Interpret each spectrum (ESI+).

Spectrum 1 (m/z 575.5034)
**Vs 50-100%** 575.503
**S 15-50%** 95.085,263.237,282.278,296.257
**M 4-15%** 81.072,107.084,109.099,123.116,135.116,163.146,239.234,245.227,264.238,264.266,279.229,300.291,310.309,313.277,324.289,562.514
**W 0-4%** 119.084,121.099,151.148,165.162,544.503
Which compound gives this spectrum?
Fragments with one fitting formula: 165.162 C12H21+, 163.146 C12H19+, 135.116 C10H15+, 123.116 C9H15+, 119.084 C9H11+, 107.084 C8H11+, 95.085 C7H11+. Formula: undetermined. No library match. Observed at 10.6 min.

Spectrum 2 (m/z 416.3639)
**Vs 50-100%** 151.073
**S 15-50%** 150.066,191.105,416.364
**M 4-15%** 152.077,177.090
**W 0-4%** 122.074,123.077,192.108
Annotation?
Formula candidates: C26H46N3O+ 0.10. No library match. Observed at 10.8 min.

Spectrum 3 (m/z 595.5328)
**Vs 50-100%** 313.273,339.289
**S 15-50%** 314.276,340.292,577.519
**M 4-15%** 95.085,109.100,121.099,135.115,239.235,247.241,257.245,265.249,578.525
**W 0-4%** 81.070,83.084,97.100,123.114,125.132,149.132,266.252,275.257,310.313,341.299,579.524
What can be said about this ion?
Ion formula probably C37H71O5+. A better scan would help confirm this. Observed at 11.0 min.

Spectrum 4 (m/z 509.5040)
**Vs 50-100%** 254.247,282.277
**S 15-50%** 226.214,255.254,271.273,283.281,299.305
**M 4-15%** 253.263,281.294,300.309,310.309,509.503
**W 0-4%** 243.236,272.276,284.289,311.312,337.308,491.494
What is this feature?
Tentatively N-[2-(tetradecanoylamino)ethyl]hexadecanamide, CCCCCCCCCCCCCCCC(=O)NCCNC(=O)CCCCCCCCCCCCC or a related isomer (C32H64N2O2, [M+H]+). Likely class: Fatty Acyls. Observed at 11.1 min.
Structure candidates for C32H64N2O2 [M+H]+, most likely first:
  N-[2-(tetradecanoylamino)ethyl]hexadecanamide, CCCCCCCCCCCCCCCC(=O)NCCNC(=O)CCCCCCCCCCCCC (50%)
  not listed (50%)
Annotated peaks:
  226.214 = C14H28NO+
  253.263 = C16H33N2+
  254.247 = C16H32NO+
  271.273 = C16H35N2O+
  281.294 = C18H37N2+
  282.277 = C18H36NO+
  310.309 = C20H40NO+ (C12H25NO lost)
  509.503 = precursor

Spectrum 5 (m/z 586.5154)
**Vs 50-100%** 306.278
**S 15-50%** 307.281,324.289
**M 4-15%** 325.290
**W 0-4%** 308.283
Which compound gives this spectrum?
Likely inorganic or metal-containing ion. A better scan would help confirm this. Observed at 11.3 min.

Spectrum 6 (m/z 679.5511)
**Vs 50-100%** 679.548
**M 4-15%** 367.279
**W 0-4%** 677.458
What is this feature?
Ion formula probably C41H75O7+. Another ion of the same compound would help confirm this. Observed at 11.4 min.

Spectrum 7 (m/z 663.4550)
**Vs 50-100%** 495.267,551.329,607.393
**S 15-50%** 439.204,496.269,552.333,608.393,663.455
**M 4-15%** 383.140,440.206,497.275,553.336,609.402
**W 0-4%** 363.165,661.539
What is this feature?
Ion formula C42H64O4P+; adduct and structure open. Observed at 11.8 min.

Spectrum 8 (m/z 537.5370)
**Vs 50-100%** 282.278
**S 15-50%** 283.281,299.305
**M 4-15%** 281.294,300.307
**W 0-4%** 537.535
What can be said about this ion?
Tentatively N-[2-(hexadecanoylamino)ethyl]hexadecanamide, CCCCCCCCCCCCCCCC(=O)NCCNC(=O)CCCCCCCCCCCCCCC or a related isomer (C34H68N2O2, [M+H]+). A better scan would help confirm this. Observed at 11.9 min.
Structure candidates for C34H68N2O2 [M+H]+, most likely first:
  N-[2-(hexadecanoylamino)ethyl]hexadecanamide, CCCCCCCCCCCCCCCC(=O)NCCNC(=O)CCCCCCCCCCCCCCC (61%)
  not listed (39%)
Annotated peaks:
  281.294 = C18H37N2+
  282.278 = C18H36NO+
  537.535 = precursor

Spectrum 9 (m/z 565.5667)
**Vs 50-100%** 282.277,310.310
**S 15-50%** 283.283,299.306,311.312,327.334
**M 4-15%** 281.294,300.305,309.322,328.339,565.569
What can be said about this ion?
Ion formula C36H73N2O2+; adduct and structure open. A better scan would help confirm this. Observed at 13.1 min.

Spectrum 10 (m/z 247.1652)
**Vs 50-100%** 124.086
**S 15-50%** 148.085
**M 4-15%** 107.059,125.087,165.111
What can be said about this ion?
Ion formula probably C12H19N6+. Observed at 13.2 min.
Annotated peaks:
  107.059 = C6H7N2+ (C6H12N4 lost)
  124.086 = C6H10N3+ (C6H9N3 lost)
  148.085 = C8H10N3+ (C4H9N3 lost)
  165.111 = C8H13N4+ (C4H6N2 lost)

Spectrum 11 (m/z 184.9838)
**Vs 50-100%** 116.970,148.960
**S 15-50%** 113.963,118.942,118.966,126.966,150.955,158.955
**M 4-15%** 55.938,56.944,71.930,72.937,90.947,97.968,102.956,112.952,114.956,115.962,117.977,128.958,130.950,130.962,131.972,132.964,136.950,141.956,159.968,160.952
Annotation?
Likely inorganic or metal-containing ion. Observed at 13.3 min.

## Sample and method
Source given for the study: food metagenome
Mass spectrometer: maXis
Extract: ethanol
Method: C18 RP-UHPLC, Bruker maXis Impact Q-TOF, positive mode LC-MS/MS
Material: food and beverage
Project: Global Foodomics dataset 3500
Repository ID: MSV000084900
